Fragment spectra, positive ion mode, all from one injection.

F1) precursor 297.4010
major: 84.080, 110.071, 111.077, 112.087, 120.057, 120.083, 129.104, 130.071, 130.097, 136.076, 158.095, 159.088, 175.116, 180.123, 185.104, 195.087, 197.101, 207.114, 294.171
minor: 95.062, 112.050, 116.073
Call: Fragments with one fitting formula: 84.080 C5H10N+. Commonly read as 84.080 (lysine or pipecolate immonium), though other structures fit. No confident formula. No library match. Eluted at 2.5 min.

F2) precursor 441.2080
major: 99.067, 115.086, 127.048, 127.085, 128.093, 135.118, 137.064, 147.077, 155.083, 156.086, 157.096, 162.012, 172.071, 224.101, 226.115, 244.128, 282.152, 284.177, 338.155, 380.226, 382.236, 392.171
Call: Fragments with one fitting formula: 172.071 C6H10N3O3+, 115.086 C5H11N2O+. No confident formula. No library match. Eluted at 2.6 min.

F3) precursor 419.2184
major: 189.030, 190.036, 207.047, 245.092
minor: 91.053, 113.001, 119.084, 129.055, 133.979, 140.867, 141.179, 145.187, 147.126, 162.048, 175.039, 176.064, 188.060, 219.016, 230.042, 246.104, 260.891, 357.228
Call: Fragments with one fitting formula: 129.055 C6H9O3+. No confident formula. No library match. Eluted at 5.8 min.

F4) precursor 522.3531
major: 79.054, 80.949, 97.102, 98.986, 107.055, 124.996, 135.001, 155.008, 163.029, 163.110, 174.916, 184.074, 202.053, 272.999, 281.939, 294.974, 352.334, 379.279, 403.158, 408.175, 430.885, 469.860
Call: Main product ions: 97.102 C7H13+, 79.054 C6H7+. Ion formula probably C26H53NO7P+. Eluted at 6.8 min.

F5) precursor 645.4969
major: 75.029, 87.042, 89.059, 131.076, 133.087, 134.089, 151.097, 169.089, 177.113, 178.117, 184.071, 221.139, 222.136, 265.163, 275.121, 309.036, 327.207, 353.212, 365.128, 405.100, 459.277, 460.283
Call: Fragments with one fitting formula: 133.087 C6H13O3+, 89.059 C4H9O2+. Commonly read as 133.087 (polyethylene glycol unit), 89.059 (polyethylene glycol unit), though other structures fit. No confident formula. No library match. Eluted at 7.3 min.

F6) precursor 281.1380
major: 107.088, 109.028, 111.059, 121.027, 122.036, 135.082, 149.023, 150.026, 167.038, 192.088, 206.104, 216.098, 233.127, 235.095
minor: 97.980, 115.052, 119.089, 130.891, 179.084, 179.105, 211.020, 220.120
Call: Neutral losses: C2H6O to 235.095, C6H10O4 to 135.082. Peaks explained: 149.023 C8H5O3+, 109.028 C6H5O2+. C15H21O5+; most likely C15H20O5 as [M+H]+. No structure assigned. Class: Benzene and substituted derivatives. (p = 0.83). Eluted at 7.4 min.

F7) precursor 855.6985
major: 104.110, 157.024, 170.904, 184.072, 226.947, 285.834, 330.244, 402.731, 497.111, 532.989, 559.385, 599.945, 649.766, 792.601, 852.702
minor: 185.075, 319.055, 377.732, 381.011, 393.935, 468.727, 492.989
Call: Ion formula probably C50H97NO7P+. What was isolated is the M+1 isotope of that ion. Eluted at 9.9 min.

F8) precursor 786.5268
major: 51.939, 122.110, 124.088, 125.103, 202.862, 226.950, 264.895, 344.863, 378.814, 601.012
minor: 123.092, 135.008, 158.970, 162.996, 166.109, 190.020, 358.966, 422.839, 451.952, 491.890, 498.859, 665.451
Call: Ion formula probably C42H77NO10P+. (p = 0.54). Eluted at 12.6 min.

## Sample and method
Species: Homo sapiens
Acquired on: maXis
Material: mouth rinse
Method: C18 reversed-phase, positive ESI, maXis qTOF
Data set: Cross Sectional CF Sputum Samples
Keywords: cystic fibrosis, sputum
MassIVE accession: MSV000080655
